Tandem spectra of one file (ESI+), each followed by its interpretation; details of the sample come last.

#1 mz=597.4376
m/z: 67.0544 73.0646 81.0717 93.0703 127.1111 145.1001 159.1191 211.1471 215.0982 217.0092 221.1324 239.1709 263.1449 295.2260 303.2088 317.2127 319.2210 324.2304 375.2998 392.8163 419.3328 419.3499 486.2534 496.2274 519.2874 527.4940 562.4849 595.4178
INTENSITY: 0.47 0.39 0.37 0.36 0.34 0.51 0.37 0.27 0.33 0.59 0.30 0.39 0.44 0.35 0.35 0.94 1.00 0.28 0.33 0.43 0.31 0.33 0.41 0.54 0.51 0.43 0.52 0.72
Small ions: 93.0703 C7H9+, 67.0544 C5H7+. RT 12.8 min.

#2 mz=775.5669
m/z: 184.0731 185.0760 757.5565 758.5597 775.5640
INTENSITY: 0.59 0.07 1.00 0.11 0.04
Ion formula probably C42H81NO9P+. What was isolated is the M+1 isotope of that ion. (p = 0.52). RT 12.5 min.

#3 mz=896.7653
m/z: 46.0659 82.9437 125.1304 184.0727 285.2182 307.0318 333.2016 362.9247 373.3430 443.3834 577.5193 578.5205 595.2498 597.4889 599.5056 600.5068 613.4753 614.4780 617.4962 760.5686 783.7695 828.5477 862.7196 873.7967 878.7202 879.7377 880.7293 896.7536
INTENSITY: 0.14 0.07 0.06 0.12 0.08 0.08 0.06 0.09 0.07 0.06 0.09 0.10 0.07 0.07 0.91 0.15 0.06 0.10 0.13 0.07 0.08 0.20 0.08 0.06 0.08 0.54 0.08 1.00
Ion formula probably C57H102NO6+. (p = 0.81). RT 12.8 min.
Peaks: 879.7377 C57H99O6+ | 617.4962 C38H67NO5+• | 614.4780 C38H64NO5+ | 599.5056 C39H67O4+ | 597.4889 C39H65O4+ | 577.5193 C37H69O4+ | 184.0727 C9H12O4+•

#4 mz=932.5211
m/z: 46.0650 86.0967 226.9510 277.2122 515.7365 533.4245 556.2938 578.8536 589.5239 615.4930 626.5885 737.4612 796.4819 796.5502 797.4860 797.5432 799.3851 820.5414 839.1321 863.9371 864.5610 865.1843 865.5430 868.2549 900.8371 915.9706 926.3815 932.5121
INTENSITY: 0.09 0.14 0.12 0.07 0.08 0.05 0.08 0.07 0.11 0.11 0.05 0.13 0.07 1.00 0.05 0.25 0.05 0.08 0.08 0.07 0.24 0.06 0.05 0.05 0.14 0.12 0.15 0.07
Small ions: 86.0967 C5H12N+, 46.0650 C2H8N+. RT 12.5 min.

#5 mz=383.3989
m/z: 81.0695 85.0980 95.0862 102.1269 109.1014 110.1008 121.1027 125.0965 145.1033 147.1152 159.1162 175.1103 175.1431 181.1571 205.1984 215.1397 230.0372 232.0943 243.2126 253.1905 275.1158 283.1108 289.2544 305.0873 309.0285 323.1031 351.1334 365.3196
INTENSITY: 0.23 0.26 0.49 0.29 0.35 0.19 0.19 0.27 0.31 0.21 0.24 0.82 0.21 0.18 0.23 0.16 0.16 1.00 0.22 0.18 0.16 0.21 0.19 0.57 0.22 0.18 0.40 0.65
Small ions: 159.1162 C12H15+, 125.0965 C8H13O+, 109.1014 C8H13+, 102.1269 C6H16N+, 95.0862 C7H11+, 81.0695 C6H9+. RT 12.4 min.

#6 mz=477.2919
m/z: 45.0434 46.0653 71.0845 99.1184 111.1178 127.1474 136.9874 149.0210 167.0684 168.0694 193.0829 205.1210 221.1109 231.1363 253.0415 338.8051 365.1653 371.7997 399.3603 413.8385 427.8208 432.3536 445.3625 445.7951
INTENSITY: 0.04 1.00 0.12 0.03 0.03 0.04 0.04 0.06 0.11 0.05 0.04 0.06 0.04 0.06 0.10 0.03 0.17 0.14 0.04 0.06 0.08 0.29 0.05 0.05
Small ions: 71.0845 C5H11+, 46.0653 C2H8N+. RT 12.7 min.

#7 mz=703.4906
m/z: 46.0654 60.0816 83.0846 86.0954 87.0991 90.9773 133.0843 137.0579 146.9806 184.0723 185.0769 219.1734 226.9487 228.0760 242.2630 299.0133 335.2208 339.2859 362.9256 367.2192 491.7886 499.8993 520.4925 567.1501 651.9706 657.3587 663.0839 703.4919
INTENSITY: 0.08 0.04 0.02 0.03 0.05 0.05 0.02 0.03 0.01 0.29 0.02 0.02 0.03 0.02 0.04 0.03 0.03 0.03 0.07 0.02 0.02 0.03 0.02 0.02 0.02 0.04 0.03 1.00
Small ions: 86.0954 C5H12N+, 83.0846 C6H11+, 60.0816 C3H10N+, 46.0654 C2H8N+. RT 12.8 min.

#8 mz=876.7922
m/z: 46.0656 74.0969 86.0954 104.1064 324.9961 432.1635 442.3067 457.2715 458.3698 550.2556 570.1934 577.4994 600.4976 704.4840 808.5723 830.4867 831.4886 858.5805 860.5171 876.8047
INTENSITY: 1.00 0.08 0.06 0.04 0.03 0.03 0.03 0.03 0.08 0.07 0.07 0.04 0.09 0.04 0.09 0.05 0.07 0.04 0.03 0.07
Small ions: 86.0954 C5H12N+, 74.0969 C4H12N+, 46.0656 C2H8N+. RT 12.5 min.

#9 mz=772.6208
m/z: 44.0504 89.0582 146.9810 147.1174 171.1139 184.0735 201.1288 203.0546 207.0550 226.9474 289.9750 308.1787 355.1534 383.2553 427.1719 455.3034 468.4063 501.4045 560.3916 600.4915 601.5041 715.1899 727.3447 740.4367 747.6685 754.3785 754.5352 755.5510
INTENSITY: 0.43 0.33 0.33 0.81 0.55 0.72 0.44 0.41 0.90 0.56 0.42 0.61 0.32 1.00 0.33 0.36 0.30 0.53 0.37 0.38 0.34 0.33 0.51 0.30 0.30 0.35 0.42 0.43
Small ions: 147.1174 C11H15+, 44.0504 C2H6N+. RT 12.5 min.

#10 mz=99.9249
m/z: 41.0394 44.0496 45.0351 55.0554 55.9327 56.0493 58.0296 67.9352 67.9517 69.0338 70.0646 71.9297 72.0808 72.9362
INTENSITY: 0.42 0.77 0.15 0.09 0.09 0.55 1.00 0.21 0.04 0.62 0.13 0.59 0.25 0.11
Losses from the precursor: CO to 71.9297. RT 12.3 min.

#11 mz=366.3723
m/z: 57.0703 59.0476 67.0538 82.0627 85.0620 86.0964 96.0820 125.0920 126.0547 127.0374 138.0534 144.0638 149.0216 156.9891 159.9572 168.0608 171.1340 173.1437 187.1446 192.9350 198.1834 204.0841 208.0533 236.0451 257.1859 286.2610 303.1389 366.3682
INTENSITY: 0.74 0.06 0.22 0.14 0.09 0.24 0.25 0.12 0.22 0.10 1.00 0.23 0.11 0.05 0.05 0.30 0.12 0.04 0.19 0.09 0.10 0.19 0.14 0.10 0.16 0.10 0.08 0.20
Small ions: 86.0964 C5H12N+, 67.0538 C5H7+, 57.0703 C4H9+. RT 12.6 min.

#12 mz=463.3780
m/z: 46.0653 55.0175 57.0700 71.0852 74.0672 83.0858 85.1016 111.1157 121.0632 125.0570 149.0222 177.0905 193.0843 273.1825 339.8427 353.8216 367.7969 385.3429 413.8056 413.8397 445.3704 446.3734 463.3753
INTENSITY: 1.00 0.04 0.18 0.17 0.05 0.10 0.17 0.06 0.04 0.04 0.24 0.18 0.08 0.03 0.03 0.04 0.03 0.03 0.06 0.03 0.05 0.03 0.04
Ion formula probably C29H51O4+. (p = 0.54). RT 12.7 min.
Peaks: 463.3753 C29H51O4+ precursor | 445.3704 C29H49O3+ | 193.0843 C11H13O3+ | 177.0905 C11H13O2+ | 149.0222 C8H5O3+ | 111.1157 C8H15+ | 85.1016 C6H13+ | 83.0858 C6H11+ | 71.0852 C5H11+ | 57.0700 C4H9+

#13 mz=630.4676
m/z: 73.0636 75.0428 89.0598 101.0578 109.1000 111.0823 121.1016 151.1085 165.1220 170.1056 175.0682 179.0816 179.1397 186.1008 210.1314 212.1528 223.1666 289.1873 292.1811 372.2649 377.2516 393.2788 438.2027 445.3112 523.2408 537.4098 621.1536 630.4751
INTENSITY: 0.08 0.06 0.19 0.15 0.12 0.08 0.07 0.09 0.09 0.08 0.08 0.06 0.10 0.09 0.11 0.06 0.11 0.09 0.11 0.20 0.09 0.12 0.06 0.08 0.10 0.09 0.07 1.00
Small ions: 165.1220 C6H17N2O3+, 121.1016 C9H13+, 89.0598 C4H9O2+, 75.0428 C3H7O2+. RT 12.6 min.

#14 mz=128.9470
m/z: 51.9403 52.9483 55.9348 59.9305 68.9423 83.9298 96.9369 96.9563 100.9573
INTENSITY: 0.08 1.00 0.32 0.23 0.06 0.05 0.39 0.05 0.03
Likely inorganic or metal-containing ion. (p = 0.80). RT 12.6 min.

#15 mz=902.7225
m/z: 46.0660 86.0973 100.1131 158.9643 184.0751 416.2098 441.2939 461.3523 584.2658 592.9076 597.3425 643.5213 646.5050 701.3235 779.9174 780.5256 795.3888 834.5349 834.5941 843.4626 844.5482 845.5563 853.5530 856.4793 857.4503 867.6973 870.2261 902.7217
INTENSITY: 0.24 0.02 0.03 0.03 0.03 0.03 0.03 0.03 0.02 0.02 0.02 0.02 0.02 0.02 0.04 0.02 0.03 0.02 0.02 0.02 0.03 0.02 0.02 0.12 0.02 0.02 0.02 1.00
Ion formula probably C58H96NO6+. (p = 0.55). RT 12.5 min.
Peaks: 902.7217 C58H96NO6+ precursor | 646.5050 C39H68NO6+ | 461.3523 C28H47NO4+• | 416.2098 C31H28O+• | 184.0751 C12H10NO+ | 100.1131 C6H14N+ | 86.0973 C5H12N+ | 46.0660 C2H8N+

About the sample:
Organism or sample type: Homo sapiens
Acquired on: 6545 Q-TOF LC/MS
Method: reversed-phase LC
Dose: 5 uL injection
Dataset: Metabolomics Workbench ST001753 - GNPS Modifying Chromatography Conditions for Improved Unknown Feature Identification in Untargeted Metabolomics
